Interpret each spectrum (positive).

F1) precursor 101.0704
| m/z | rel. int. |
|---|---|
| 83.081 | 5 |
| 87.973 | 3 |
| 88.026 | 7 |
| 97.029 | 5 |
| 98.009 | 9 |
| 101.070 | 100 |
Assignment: Tentative composition C4H9N2O+. A better scan would help confirm this. Retention 606 s.

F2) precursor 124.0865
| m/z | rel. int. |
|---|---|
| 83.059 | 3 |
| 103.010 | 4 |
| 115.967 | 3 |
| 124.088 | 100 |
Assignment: Ion formula C6H10N3+; adduct and structure open. A better scan would help confirm this. Retention 608 s.

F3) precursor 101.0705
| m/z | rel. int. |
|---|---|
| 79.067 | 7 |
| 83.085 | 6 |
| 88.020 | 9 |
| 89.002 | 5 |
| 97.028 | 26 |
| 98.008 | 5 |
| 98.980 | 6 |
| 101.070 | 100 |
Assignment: Ion C4H9N2O+, likely [M+H]+ of C4H8N2O; structure open. Retention 609 s.

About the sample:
Mass spectrometer: maXis
Study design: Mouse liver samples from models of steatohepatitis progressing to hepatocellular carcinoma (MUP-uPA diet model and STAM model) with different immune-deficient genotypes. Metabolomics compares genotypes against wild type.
Run type: blank
Data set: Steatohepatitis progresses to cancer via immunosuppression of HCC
Keywords: HCC, NAFLD, NASH
Repository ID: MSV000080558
